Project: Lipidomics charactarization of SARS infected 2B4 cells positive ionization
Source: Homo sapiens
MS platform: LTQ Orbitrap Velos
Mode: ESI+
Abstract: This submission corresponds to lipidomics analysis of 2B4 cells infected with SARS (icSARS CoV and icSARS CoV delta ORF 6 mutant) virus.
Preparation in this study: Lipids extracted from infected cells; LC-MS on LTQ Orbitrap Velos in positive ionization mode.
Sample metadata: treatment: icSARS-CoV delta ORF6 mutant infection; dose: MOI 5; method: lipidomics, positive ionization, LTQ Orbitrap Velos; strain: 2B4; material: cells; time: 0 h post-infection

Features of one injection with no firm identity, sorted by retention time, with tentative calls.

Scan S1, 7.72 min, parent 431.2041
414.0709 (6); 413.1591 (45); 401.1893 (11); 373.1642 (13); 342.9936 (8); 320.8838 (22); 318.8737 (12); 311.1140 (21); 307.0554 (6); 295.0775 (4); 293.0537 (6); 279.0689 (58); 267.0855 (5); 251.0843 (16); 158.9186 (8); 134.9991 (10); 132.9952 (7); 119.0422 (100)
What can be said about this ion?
Composition C24H31O7+; not identified further. This scan alone may not settle the call. Some main peaks are unassigned, so the spectrum may be mixed.

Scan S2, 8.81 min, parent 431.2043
413.0742 (3); 233.1494 (18); 158.9628 (5); 135.0796 (38) <C9H11O+>; 133.0640 (7) <C9H9O+>; 119.0849 (100) <C9H11+>; 117.0692 (50) <C9H9+>; 98.9837 (11)
What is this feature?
Tentative composition C24H31O7+.

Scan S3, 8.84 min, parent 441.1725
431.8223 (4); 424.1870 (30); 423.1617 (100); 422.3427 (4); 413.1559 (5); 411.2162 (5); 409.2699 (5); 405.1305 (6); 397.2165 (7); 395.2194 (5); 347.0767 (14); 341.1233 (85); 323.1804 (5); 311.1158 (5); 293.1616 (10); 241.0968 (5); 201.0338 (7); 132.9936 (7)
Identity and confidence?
Tentative composition C21H29O10+. This scan alone may not settle the call.

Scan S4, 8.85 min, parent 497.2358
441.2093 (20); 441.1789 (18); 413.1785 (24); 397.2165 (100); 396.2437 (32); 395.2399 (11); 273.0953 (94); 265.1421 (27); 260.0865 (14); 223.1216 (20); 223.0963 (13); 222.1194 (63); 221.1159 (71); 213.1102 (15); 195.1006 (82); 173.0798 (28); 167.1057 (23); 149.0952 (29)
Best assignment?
No confident match or formula.

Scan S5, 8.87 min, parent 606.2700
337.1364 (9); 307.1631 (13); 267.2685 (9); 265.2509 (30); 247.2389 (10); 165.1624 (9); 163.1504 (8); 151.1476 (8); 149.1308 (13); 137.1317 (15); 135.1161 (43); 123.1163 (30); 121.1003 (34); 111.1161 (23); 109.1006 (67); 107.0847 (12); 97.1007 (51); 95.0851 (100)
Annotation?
Fragments with one fitting formula: 165.1624 C12H21+, 151.1476 C11H19+, 137.1317 C10H17+, 135.1161 C10H15+, 123.1163 C9H15+, 121.1003 C9H13+, 111.1161 C8H15+, 109.1006 C8H13+, 107.0847 C8H11+, 97.1007 C7H13+, 95.0851 C7H11+. Formula candidates: C22H44N3O16+ (83% of fragment height).

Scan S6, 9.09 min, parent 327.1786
309.1478 (6); 271.1079 (6); 253.1055 (57) <C13H17O5+ loss of C4H10O>; 235.0952 (80); 215.0459 (7); 207.1004 (100) <C12H15O3+>; 197.1524 (8) <C12H21O2+>; 175.0745 (6) <C11H11O2+>; 173.0950 (7) <C12H13O+>; 137.0589 (4); 135.0796 (57) <C9H11O+>; 133.0641 (6) <C9H9O+>; 107.0488 (4); 98.9837 (9)
What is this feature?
Ion C17H27O6+, likely [M+H]+ of C17H26O6; structure open. This scan alone may not settle the call.

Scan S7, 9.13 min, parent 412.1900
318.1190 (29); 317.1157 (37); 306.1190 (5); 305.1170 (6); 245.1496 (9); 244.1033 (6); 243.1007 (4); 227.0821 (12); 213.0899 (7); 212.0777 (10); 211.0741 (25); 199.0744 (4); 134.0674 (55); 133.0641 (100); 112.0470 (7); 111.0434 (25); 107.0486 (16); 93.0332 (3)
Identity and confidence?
Fragments with one fitting formula: 111.0434 C6H7O2+, 107.0486 C7H7O+.

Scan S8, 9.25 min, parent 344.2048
326.2675 (43); 326.1803 (35); 326.0674 (37); 281.1711 (33); 273.1206 (33) <C12H19NO6+•>; 253.1051 (37); 201.1107 (95) <C10H17O4+>; 196.1402 (79); 195.1367 (59) <C12H19O2+>; 191.1049 (31); 183.1003 (100) <C10H15O3+>; 181.0311 (29); 179.1060 (27) <C11H15O2+>; 175.0743 (50) <C11H11O2+>; 137.0946 (32) <C9H13O+>; 108.0437 (51); 99.0437 (41) <C5H7O2+>; 97.0641 (39) <C6H9O+>
Which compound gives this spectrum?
Tentative composition C17H30NO6+.

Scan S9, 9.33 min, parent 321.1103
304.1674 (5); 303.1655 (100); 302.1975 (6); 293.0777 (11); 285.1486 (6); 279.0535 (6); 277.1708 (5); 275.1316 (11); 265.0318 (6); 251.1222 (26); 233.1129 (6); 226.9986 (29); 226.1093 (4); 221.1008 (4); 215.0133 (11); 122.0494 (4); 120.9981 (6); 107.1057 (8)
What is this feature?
Composition C20H17O4+; not identified further. This scan alone may not settle the call. Some main peaks are unassigned, so the spectrum may be mixed.

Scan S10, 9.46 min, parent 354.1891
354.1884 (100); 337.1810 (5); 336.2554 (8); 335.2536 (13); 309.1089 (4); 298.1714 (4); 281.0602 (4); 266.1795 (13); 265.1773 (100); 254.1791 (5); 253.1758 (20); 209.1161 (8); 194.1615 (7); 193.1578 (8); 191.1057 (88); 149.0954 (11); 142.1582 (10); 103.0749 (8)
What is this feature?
Formula candidates: C18H28NO6+ (54% of fragment height). Under C18H28NO6+: main product ions: 265.1773 C16H25O3+, 209.1161 C12H17O3+, 193.1578 C13H21O+, 191.1057 C12H15O2+, 149.0954 C10H13O+, 103.0749 C5H11O2+.

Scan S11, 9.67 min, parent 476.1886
238.0490 (6) <C14H8NO3+>; 180.0645 (7) <C9H10NO3+>; 135.0797 (13) <C9H11O+>; 134.0720 (24) <C9H10O+•>; 133.0641 (21) <C9H9O+>; 119.0850 (100) <C9H11+>; 118.0771 (12) <C9H10+•>; 117.0692 (4); 106.0772 (5); 105.0694 (6) <C8H9+>
What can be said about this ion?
Tentative composition C24H30NO9+. Another ion of the same compound would help confirm this.

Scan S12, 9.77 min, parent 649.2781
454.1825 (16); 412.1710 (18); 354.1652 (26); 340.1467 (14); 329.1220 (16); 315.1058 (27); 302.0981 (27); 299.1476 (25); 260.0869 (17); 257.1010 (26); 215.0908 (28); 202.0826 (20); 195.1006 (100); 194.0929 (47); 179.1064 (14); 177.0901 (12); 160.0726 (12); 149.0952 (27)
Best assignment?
Formula candidates: C31H46NaO13+ (100% of fragment height).

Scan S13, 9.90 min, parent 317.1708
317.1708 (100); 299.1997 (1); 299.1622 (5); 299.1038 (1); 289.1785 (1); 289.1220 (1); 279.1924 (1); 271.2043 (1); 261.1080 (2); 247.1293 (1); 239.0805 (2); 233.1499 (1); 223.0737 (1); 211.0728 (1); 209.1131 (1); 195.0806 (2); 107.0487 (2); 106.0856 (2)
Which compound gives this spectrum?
Neutral losses: C4H8 to 261.1080. Fragments with one fitting formula: 107.0487 C7H7O+, 106.0856 C4H12NO2+.

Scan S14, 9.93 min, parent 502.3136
480.1644 (12); 477.0779 (10); 454.7620 (10); 426.2268 (15); 369.1514 (44); 341.1579 (14); 313.1625 (13) <C16H25O6+>; 249.1482 (11) <C15H21O3+>; 242.0466 (9); 239.0838 (10) <C19H11+>; 224.1393 (81) <C13H20O3+•>; 209.1160 (53) <C12H17O3+>; 203.0900 (70) <C9H15O5+>; 202.0824 (100); 161.0786 (13); 138.1818 (10); 129.0541 (45) <C6H9O3+>; 119.0850 (54) <C9H11+>
What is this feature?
Tentative composition C29H44NO6+.

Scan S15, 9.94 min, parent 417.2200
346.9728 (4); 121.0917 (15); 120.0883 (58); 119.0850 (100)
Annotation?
Fragments with one fitting formula: 119.0850 C9H11+. Formula candidates: C19H33N2O8+ (52% of fragment height).
